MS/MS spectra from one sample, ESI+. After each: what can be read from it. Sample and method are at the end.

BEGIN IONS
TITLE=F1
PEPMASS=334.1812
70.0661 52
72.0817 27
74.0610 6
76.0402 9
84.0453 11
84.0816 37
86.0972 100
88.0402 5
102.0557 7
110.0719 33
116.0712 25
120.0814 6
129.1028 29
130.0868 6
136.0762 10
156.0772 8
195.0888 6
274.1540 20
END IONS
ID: Tentative formulas, best first: C22H24NO2+, score 0.66. The first would be C22H23NO2 as [M+H]+. Assuming C22H24NO2+: fragments: 136.0762 C8H10NO+, 130.0868 C6H12NO2+, 120.0814 C8H10N+, 116.0712 C5H10NO2+, 102.0557 C4H8NO2+, 88.0402 C3H6NO2+, 86.0972 C5H12N+, 84.0816 C5H10N+, 84.0453 C4H6NO+, 76.0402 C2H6NO2+, 74.0610 C3H8NO+, 72.0817 C4H10N+, 70.0661 C4H8N+. Observed at 8.1 min.

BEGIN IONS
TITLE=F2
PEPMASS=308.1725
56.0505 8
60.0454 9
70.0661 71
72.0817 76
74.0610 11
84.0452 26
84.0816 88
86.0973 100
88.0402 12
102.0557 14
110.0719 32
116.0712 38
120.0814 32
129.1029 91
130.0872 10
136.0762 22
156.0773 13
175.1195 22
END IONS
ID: Fragments with one fitting formula: 156.0773 C6H10N3O2+, 130.0872 C6H12NO2+, 129.1029 C6H13N2O+, 120.0814 C8H10N+, 116.0712 C5H10NO2+, 110.0719 C5H8N3+, 102.0557 C4H8NO2+, 88.0402 C3H6NO2+, 86.0973 C5H12N+, 84.0816 C5H10N+, 84.0452 C4H6NO+, 74.0610 C3H8NO+, 72.0817 C4H10N+, 70.0661 C4H8N+, 60.0454 C2H6NO+, 56.0505 C3H6N+. Commonly read as 120.0814 (phenylalanine immonium), 110.0719 (histidine immonium), 86.0973 (leucine or isoleucine immonium), though other structures fit. Tentative formulas, best first: C14H22N5O3+, score 0.49. Observed at 8.0 min.

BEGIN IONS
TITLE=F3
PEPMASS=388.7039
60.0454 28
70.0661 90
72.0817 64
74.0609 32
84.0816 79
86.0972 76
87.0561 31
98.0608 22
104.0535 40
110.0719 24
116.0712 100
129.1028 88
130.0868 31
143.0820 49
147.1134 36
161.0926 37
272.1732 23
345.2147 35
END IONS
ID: Fragments with one fitting formula: 161.0926 C6H13N2O3+, 147.1134 C6H15N2O2+, 143.0820 C6H11N2O2+, 130.0868 C6H12NO2+, 129.1028 C6H13N2O+, 116.0712 C5H10NO2+, 110.0719 C5H8N3+, 98.0608 C5H8NO+, 87.0561 C3H7N2O+, 86.0972 C5H12N+, 84.0816 C5H10N+, 74.0609 C3H8NO+, 72.0817 C4H10N+, 70.0661 C4H8N+, 60.0454 C2H6NO+. Commonly read as 110.0719 (histidine immonium), 86.0972 (leucine or isoleucine immonium), 84.0816 (lysine or pipecolate immonium), though other structures fit. Observed at 8.0 min.

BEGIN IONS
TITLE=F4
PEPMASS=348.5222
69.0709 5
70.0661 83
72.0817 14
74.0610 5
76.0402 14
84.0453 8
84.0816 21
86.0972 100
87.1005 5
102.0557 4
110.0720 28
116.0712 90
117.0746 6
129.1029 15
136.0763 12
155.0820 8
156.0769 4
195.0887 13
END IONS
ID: Fragments with one fitting formula: 136.0763 C8H10NO+, 129.1029 C6H13N2O+, 116.0712 C5H10NO2+, 110.0720 C5H8N3+, 86.0972 C5H12N+, 84.0816 C5H10N+, 84.0453 C4H6NO+, 76.0402 C2H6NO2+, 74.0610 C3H8NO+, 72.0817 C4H10N+, 70.0661 C4H8N+. Commonly read as 110.0720 (histidine immonium), 86.0972 (leucine or isoleucine immonium), 84.0816 (lysine or pipecolate immonium), though other structures fit. Observed at 8.1 min.

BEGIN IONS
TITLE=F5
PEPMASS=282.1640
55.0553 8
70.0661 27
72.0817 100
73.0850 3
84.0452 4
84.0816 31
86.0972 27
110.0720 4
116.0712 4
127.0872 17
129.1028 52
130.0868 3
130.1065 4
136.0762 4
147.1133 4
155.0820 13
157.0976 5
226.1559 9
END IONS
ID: Fragments with one fitting formula: 129.1028 C6H13N2O+, 127.0872 C6H11N2O+, 86.0972 C5H12N+, 84.0816 C5H10N+, 72.0817 C4H10N+, 70.0661 C4H8N+, 55.0553 C4H7+. Commonly read as 86.0972 (leucine or isoleucine immonium), 84.0816 (lysine or pipecolate immonium), 70.0661 (proline immonium), though other structures fit. Tentative formulas, best first: C14H24N3OS+, score 0.33. Observed at 8.1 min.

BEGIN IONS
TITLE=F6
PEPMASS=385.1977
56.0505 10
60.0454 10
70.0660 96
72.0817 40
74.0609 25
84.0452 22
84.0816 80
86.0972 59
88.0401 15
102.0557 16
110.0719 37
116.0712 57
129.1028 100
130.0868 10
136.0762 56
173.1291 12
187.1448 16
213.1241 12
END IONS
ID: Fragments with one fitting formula: 130.0868 C6H12NO2+, 129.1028 C6H13N2O+, 116.0712 C5H10NO2+, 110.0719 C5H8N3+, 102.0557 C4H8NO2+, 88.0401 C3H6NO2+, 86.0972 C5H12N+, 84.0816 C5H10N+, 84.0452 C4H6NO+, 74.0609 C3H8NO+, 72.0817 C4H10N+, 70.0660 C4H8N+, 60.0454 C2H6NO+, 56.0505 C3H6N+. Commonly read as 110.0719 (histidine immonium), 86.0972 (leucine or isoleucine immonium), 84.0816 (lysine or pipecolate immonium), though other structures fit. Tentative formulas, best first: C18H29N2O7+, score 0.49. Observed at 8.0 min.

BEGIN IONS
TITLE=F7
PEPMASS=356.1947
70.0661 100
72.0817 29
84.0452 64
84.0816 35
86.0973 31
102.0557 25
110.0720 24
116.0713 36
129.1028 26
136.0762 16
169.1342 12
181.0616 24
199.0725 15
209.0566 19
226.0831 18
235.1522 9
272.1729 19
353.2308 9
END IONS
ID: Fragments with one fitting formula: 129.1028 C6H13N2O+, 116.0713 C5H10NO2+, 110.0720 C5H8N3+, 102.0557 C4H8NO2+, 86.0973 C5H12N+, 84.0816 C5H10N+, 84.0452 C4H6NO+, 72.0817 C4H10N+, 70.0661 C4H8N+. Commonly read as 110.0720 (histidine immonium), 86.0973 (leucine or isoleucine immonium), 84.0816 (lysine or pipecolate immonium), though other structures fit. Observed at 7.9 min.

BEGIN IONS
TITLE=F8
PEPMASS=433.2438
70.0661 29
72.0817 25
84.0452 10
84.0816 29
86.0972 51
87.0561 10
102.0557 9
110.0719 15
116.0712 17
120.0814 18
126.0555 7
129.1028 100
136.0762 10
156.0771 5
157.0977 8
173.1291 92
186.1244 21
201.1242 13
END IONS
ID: Fragments with one fitting formula: 156.0771 C6H10N3O2+, 129.1028 C6H13N2O+, 126.0555 C6H8NO2+, 120.0814 C8H10N+, 116.0712 C5H10NO2+, 110.0719 C5H8N3+, 102.0557 C4H8NO2+, 87.0561 C3H7N2O+, 86.0972 C5H12N+, 84.0816 C5H10N+, 84.0452 C4H6NO+, 72.0817 C4H10N+, 70.0661 C4H8N+. Commonly read as 120.0814 (phenylalanine immonium), 110.0719 (histidine immonium), 86.0972 (leucine or isoleucine immonium), though other structures fit. Observed at 8.1 min.

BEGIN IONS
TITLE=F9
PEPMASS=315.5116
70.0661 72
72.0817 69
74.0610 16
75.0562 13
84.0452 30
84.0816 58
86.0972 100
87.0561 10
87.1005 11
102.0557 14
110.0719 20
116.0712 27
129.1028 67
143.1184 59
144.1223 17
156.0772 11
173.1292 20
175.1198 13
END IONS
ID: Fragments with one fitting formula: 110.0719 C5H8N3+, 102.0557 C4H8NO2+, 87.0561 C3H7N2O+, 86.0972 C5H12N+, 84.0816 C5H10N+, 84.0452 C4H6NO+, 75.0562 C2H7N2O+, 74.0610 C3H8NO+, 72.0817 C4H10N+, 70.0661 C4H8N+. Commonly read as 110.0719 (histidine immonium), 86.0972 (leucine or isoleucine immonium), 84.0816 (lysine or pipecolate immonium), though other structures fit. Observed at 8.1 min.

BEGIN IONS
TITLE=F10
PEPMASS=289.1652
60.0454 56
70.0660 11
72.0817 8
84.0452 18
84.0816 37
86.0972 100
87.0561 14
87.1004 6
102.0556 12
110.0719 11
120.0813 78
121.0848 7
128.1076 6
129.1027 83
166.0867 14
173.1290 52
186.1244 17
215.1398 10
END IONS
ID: Fragments with one fitting formula: 128.1076 C7H14NO+, 120.0813 C8H10N+, 110.0719 C5H8N3+, 102.0556 C4H8NO2+, 87.0561 C3H7N2O+, 86.0972 C5H12N+, 84.0816 C5H10N+, 84.0452 C4H6NO+, 72.0817 C4H10N+, 70.0660 C4H8N+, 60.0454 C2H6NO+. Commonly read as 120.0813 (phenylalanine immonium), 86.0972 (leucine or isoleucine immonium), 84.0816 (lysine or pipecolate immonium), though other structures fit. Observed at 8.1 min.

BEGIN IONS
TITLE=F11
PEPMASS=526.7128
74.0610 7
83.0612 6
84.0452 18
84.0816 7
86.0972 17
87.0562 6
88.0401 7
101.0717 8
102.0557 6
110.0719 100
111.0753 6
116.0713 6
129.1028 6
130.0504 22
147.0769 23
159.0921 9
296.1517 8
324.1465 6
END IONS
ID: Fragments with one fitting formula: 159.0921 C10H11N2+, 147.0769 C5H11N2O3+, 130.0504 C5H8NO3+, 129.1028 C6H13N2O+, 116.0713 C5H10NO2+, 110.0719 C5H8N3+, 102.0557 C4H8NO2+, 101.0717 C4H9N2O+, 88.0401 C3H6NO2+, 87.0562 C3H7N2O+, 86.0972 C5H12N+, 84.0816 C5H10N+, 84.0452 C4H6NO+, 83.0612 C4H7N2+, 74.0610 C3H8NO+. Commonly read as 110.0719 (histidine immonium), 86.0972 (leucine or isoleucine immonium), 84.0452 (glutamate or glutamine fragment), though other structures fit. Observed at 8.0 min.

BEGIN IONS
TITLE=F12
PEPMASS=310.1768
55.0553 9 C4H7+
56.0505 9 C3H6N+
61.0117 12
70.0661 74 C4H8N+
72.0817 100 C4H10N+
84.0452 9 C4H6NO+
84.0816 57 C5H10N+
86.0972 48 C5H12N+
87.0561 9 C3H7N2O+
88.0401 13 C3H6NO2+
104.0536 9
110.0720 10 C5H8N3+
116.0712 76 C5H10NO2+
120.0814 13 C8H10N+
127.0872 8 C6H11N2O+
129.1028 55 C6H13N2O+
169.0978 7 C8H13N2O2+
186.1244 14 C8H16N3O2+
END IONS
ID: Tentative composition C15H24N3O4+. This spectrum alone may not be enough to confirm it. Confidence 0.60. Observed at 7.9 min.
Structure candidates for C15H23N3O4 [M+H]+, most likely first: Pro-Pro-Pro, O=C(O)C1CCCN1C(=O)C1CCCN1C(=O)C1CCCN1, p=35% | none of these, p=65%

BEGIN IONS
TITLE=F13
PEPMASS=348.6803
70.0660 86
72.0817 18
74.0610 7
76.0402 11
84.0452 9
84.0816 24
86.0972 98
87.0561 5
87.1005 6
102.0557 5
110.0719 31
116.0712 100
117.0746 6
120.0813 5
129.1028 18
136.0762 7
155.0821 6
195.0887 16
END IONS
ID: Fragments with one fitting formula: 136.0762 C8H10NO+, 129.1028 C6H13N2O+, 120.0813 C8H10N+, 116.0712 C5H10NO2+, 110.0719 C5H8N3+, 102.0557 C4H8NO2+, 87.0561 C3H7N2O+, 86.0972 C5H12N+, 84.0816 C5H10N+, 84.0452 C4H6NO+, 76.0402 C2H6NO2+, 74.0610 C3H8NO+, 72.0817 C4H10N+, 70.0660 C4H8N+. Commonly read as 110.0719 (histidine immonium), 86.0972 (leucine or isoleucine immonium), 84.0816 (lysine or pipecolate immonium), though other structures fit. Observed at 8.1 min.

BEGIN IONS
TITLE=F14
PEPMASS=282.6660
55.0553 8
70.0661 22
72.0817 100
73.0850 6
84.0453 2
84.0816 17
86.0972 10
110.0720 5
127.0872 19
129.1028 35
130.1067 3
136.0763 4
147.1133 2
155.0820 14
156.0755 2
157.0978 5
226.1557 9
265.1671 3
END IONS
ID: Fragments with one fitting formula: 72.0817 C4H10N+, 70.0661 C4H8N+, 55.0553 C4H7+. Commonly read as 70.0661 (proline immonium), though other structures fit. Observed at 8.2 min.

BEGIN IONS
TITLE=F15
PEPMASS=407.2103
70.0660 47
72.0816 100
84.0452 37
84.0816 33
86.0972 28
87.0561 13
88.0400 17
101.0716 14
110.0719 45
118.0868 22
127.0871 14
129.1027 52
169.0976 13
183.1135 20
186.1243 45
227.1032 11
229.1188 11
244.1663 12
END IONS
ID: Fragments with one fitting formula: 127.0871 C6H11N2O+, 118.0868 C5H12NO2+, 110.0719 C5H8N3+, 101.0716 C4H9N2O+, 88.0400 C3H6NO2+, 87.0561 C3H7N2O+, 86.0972 C5H12N+, 84.0816 C5H10N+, 84.0452 C4H6NO+, 72.0816 C4H10N+, 70.0660 C4H8N+. Commonly read as 110.0719 (histidine immonium), 86.0972 (leucine or isoleucine immonium), 84.0816 (lysine or pipecolate immonium), though other structures fit. Observed at 8.1 min.

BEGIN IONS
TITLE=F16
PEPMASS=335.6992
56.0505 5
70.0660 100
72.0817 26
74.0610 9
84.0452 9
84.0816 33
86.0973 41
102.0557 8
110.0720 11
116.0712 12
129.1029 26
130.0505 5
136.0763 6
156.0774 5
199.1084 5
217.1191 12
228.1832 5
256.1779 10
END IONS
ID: Fragments with one fitting formula: 129.1029 C6H13N2O+, 116.0712 C5H10NO2+, 110.0720 C5H8N3+, 102.0557 C4H8NO2+, 86.0973 C5H12N+, 84.0816 C5H10N+, 84.0452 C4H6NO+, 74.0610 C3H8NO+, 72.0817 C4H10N+, 70.0660 C4H8N+. Commonly read as 86.0973 (leucine or isoleucine immonium), 84.0816 (lysine or pipecolate immonium), 70.0660 (proline immonium), though other structures fit. Observed at 8.0 min.

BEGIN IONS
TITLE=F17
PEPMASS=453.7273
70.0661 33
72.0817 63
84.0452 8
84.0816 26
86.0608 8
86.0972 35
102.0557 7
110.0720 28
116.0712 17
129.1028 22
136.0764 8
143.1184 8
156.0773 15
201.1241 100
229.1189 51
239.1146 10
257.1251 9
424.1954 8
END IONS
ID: Fragments with one fitting formula: 156.0773 C6H10N3O2+, 136.0764 C8H10NO+, 129.1028 C6H13N2O+, 116.0712 C5H10NO2+, 110.0720 C5H8N3+, 102.0557 C4H8NO2+, 86.0972 C5H12N+, 86.0608 C4H8NO+, 84.0816 C5H10N+, 84.0452 C4H6NO+, 72.0817 C4H10N+, 70.0661 C4H8N+. Commonly read as 110.0720 (histidine immonium), 86.0972 (leucine or isoleucine immonium), 84.0816 (lysine or pipecolate immonium), though other structures fit. Observed at 7.9 min.

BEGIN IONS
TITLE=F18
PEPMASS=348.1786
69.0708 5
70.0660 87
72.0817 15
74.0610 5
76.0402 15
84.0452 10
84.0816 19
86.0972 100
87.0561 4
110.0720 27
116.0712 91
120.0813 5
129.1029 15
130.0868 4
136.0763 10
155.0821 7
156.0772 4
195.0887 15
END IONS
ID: Fragments with one fitting formula: 136.0763 C8H10NO+, 129.1029 C6H13N2O+, 120.0813 C8H10N+, 116.0712 C5H10NO2+, 110.0720 C5H8N3+, 86.0972 C5H12N+, 84.0816 C5H10N+, 84.0452 C4H6NO+, 76.0402 C2H6NO2+, 72.0817 C4H10N+, 70.0660 C4H8N+. Commonly read as 110.0720 (histidine immonium), 86.0972 (leucine or isoleucine immonium), 84.0816 (lysine or pipecolate immonium), though other structures fit. Observed at 8.1 min.

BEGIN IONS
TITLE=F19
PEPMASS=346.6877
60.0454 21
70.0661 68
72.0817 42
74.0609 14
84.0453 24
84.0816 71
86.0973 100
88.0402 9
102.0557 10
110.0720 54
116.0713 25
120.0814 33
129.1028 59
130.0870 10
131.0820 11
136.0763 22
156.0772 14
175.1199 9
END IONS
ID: Fragments with one fitting formula: 136.0763 C8H10NO+, 131.0820 C5H11N2O2+, 130.0870 C6H12NO2+, 129.1028 C6H13N2O+, 120.0814 C8H10N+, 116.0713 C5H10NO2+, 110.0720 C5H8N3+, 102.0557 C4H8NO2+, 88.0402 C3H6NO2+, 86.0973 C5H12N+, 84.0816 C5H10N+, 84.0453 C4H6NO+, 74.0609 C3H8NO+, 72.0817 C4H10N+, 70.0661 C4H8N+, 60.0454 C2H6NO+. Commonly read as 136.0763 (tyrosine immonium), 120.0814 (phenylalanine immonium), 110.0720 (histidine immonium), though other structures fit. Observed at 8.1 min.

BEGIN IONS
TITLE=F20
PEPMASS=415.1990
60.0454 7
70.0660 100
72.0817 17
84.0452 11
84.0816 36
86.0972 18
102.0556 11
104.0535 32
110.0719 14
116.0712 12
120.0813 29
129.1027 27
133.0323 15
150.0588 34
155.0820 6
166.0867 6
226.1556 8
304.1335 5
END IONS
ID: Fragments with one fitting formula: 120.0813 C8H10N+, 116.0712 C5H10NO2+, 110.0719 C5H8N3+, 102.0556 C4H8NO2+, 86.0972 C5H12N+, 84.0816 C5H10N+, 84.0452 C4H6NO+, 72.0817 C4H10N+, 70.0660 C4H8N+, 60.0454 C2H6NO+. Commonly read as 120.0813 (phenylalanine immonium), 86.0972 (leucine or isoleucine immonium), 84.0816 (lysine or pipecolate immonium), though other structures fit. Observed at 8.1 min.

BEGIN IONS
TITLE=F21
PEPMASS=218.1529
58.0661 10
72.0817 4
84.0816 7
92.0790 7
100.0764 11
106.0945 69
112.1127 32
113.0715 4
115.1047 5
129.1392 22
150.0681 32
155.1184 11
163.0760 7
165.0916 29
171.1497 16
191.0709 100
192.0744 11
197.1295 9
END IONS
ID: Fragments with one fitting formula: 112.1127 C7H14N+, 100.0764 C5H10NO+, 84.0816 C5H10N+, 58.0661 C3H8N+. Observed at 8.1 min.

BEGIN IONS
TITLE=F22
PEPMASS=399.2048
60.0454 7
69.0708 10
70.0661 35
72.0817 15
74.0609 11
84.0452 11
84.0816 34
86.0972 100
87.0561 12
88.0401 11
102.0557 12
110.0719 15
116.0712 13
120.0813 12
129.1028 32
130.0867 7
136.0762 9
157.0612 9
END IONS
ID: Fragments with one fitting formula: 157.0612 C6H9N2O3+, 129.1028 C6H13N2O+, 120.0813 C8H10N+, 116.0712 C5H10NO2+, 110.0719 C5H8N3+, 102.0557 C4H8NO2+, 88.0401 C3H6NO2+, 87.0561 C3H7N2O+, 86.0972 C5H12N+, 84.0816 C5H10N+, 84.0452 C4H6NO+, 74.0609 C3H8NO+, 72.0817 C4H10N+, 70.0661 C4H8N+, 69.0708 C5H9+, 60.0454 C2H6NO+. Commonly read as 86.0972 (leucine or isoleucine immonium), 84.0816 (lysine or pipecolate immonium), 70.0661 (proline immonium), though other structures fit. Observed at 8.0 min.

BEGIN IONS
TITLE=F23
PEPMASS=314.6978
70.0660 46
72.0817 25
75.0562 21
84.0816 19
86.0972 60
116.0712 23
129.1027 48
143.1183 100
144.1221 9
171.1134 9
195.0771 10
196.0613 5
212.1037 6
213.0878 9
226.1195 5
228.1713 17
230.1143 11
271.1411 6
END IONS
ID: Fragments with one fitting formula: 86.0972 C5H12N+, 84.0816 C5H10N+, 75.0562 C2H7N2O+, 72.0817 C4H10N+, 70.0660 C4H8N+. Commonly read as 86.0972 (leucine or isoleucine immonium), 84.0816 (lysine or pipecolate immonium), 70.0660 (proline immonium), though other structures fit. Observed at 8.1 min.

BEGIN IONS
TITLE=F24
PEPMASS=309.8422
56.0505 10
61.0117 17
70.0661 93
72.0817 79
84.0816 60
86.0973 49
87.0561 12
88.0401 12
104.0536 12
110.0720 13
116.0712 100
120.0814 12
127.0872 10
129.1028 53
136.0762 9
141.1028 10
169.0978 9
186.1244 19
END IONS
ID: Fragments with one fitting formula: 88.0401 C3H6NO2+, 87.0561 C3H7N2O+, 86.0973 C5H12N+, 84.0816 C5H10N+, 72.0817 C4H10N+, 70.0661 C4H8N+, 56.0505 C3H6N+. Commonly read as 86.0973 (leucine or isoleucine immonium), 84.0816 (lysine or pipecolate immonium), 70.0661 (proline immonium), though other structures fit. Observed at 7.9 min.

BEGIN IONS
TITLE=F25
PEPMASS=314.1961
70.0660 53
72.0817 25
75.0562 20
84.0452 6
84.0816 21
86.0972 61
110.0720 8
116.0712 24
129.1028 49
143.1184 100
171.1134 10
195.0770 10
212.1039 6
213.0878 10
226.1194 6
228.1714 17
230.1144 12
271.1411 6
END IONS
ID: Tentative composition C16H28NO5+. This spectrum alone may not be enough to confirm it. Observed at 8.1 min.

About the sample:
Organism or sample type: Mus musculus
MS platform: Q-Exactive
Study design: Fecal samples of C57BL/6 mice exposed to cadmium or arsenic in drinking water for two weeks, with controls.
This injection: method: nanoLC Q-Exactive positive DDA; strain: C57BL/6; time: 2 weeks exposure; medium: drinking water; material: feces
Project: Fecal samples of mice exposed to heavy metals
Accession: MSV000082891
